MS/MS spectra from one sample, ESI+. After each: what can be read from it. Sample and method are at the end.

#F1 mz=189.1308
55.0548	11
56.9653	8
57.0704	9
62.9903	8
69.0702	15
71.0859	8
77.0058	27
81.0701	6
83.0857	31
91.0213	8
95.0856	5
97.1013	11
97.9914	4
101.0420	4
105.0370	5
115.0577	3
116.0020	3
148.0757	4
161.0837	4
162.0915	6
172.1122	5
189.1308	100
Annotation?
Assigned ions: 83.0857 C6H11+, 77.0058 C2H5OS+, 69.0702 C5H9+. Likely formula C10H20OS ([M+H]+, ion C10H21OS+). Eluted at 3.3 min.

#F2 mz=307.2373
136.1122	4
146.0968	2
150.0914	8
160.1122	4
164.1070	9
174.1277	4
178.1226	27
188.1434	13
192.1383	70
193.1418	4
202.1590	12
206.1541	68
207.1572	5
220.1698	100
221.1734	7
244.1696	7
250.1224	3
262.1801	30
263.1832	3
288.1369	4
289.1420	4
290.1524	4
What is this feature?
Precursor loses C2H7N to 262.1801. Best ion formula, uncertain: C16H32N2NaO2+. Another ion of the same compound would help confirm this. Eluted at 3.3 min.

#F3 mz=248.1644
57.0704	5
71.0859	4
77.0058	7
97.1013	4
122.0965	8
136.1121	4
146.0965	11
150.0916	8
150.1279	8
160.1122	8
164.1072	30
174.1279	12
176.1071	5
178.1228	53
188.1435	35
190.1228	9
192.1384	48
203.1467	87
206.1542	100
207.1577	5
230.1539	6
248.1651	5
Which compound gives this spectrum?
Precursor loses C2H2O to 206.1542, C2H4O2 to 188.1435. Likely formula C15H21NO2 ([M+H]+, ion C15H22NO2+). Eluted at 3.4 min.

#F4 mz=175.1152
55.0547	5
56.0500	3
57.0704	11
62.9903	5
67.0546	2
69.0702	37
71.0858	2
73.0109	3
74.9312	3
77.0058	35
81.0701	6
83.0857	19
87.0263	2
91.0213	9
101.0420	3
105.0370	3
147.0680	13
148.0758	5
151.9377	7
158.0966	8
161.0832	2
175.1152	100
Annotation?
Likely formula C9H18OS ([M+H]+, ion C9H19OS+). Eluted at 3.4 min.

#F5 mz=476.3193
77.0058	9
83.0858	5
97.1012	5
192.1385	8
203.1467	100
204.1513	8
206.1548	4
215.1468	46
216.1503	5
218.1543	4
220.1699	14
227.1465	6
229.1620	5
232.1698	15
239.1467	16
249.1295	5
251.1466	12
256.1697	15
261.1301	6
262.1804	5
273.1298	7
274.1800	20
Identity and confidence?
Candidate ion formulas, none certain: C28H46NO3S+ (97% of fragment height). If right, neutral C28H45NO3S, [M+H]+. Assuming C28H46NO3S+: fragments: 274.1800 C17H24NO2+, 215.1468 C12H23OS+, 203.1467 C11H23OS+. Eluted at 3.4 min.

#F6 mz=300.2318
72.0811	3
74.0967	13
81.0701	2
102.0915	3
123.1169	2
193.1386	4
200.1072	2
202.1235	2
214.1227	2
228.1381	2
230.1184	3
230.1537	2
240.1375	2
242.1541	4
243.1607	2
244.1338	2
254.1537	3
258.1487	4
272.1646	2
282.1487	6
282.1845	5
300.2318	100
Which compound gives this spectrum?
The ion is C20H30NO+. This scan alone may not settle the call. Eluted at 3.4 min.

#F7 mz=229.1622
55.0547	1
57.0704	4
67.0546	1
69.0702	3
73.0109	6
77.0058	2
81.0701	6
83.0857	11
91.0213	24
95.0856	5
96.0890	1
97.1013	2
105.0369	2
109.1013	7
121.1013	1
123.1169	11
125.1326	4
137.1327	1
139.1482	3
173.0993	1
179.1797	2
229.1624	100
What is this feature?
Likely formula C13H24OS ([M+H]+, ion C13H25OS+). Eluted at 3.4 min.

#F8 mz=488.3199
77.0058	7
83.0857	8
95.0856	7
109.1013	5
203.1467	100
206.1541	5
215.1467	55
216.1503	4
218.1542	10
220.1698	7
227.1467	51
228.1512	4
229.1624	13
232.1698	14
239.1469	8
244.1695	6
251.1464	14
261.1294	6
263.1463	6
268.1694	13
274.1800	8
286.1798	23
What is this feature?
Best ion formula, uncertain: C25H46NO8+. This scan alone may not settle the call. Some main peaks are unassigned, so the spectrum may be mixed. Eluted at 3.4 min.

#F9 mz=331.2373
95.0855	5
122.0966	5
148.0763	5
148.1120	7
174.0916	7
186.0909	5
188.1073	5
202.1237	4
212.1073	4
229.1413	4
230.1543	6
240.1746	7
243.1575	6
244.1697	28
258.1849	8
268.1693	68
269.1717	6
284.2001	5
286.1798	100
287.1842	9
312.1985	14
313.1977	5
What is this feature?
Precursor loses C2H7N to 286.1798. Small ions: 148.1120 C10H14N+, 122.0966 C8H12N+. Candidate ion formulas, none certain: C20H31N2O2+ (76% of fragment height). Eluted at 3.4 min.

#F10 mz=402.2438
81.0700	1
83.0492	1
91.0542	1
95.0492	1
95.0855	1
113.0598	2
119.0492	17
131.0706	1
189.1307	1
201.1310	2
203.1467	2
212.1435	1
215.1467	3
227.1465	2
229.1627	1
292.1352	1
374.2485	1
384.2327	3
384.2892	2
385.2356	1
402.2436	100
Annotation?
Precursor loses H2O to 384.2327. Small ions: 113.0598 C6H9O2+. Candidate ion formulas, none certain: C19H36N3O4S+ (91% of fragment height). Eluted at 3.4 min.

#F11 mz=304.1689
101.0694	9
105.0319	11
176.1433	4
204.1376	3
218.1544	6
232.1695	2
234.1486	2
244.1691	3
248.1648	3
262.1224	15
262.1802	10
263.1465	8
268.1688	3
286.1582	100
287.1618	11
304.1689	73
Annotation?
Precursor loses H2O to 286.1582, C3H6 to 262.1224. Candidate ion formulas, none certain: C21H22NO+ (60% of fragment height); C13H26N3O3S+ (55% of fragment height). If right, neutral C21H21NO, [M+H]+. Eluted at 3.4 min.

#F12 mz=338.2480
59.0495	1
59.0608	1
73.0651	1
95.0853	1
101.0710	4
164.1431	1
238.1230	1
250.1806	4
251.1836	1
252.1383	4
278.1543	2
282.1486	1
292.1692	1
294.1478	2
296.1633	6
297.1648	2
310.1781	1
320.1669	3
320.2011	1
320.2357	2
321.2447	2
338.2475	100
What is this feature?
The ion is C23H32NO+. This scan alone may not settle the call. Eluted at 3.4 min.

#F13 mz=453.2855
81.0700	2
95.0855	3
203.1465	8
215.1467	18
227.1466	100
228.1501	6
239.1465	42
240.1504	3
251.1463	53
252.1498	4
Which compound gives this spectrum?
Best ion formula, uncertain: C25H41O7+. This scan alone may not settle the call. Some main peaks are unassigned, so the spectrum may be mixed. Eluted at 3.4 min.

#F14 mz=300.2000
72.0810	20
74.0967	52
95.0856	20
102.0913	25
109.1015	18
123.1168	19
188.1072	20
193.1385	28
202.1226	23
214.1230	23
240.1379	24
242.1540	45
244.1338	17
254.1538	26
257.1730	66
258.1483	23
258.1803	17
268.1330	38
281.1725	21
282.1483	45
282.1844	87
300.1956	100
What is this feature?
The ion is C12H30NO7+. This scan alone may not settle the call. Eluted at 3.5 min.

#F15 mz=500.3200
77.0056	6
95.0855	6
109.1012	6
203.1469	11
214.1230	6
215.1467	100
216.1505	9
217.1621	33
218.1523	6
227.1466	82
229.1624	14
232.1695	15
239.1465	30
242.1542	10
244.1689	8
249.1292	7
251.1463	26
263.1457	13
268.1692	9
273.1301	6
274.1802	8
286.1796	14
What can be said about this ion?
Best ion formula, uncertain: C30H46NO3S+. Eluted at 3.5 min.

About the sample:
Source given for the study: environmental samples
Acquired on: Q Exactive
Preparation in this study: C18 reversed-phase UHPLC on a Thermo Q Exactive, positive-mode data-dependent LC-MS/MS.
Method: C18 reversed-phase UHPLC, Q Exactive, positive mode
Dataset: EMP 500 Metabolomics
Tags: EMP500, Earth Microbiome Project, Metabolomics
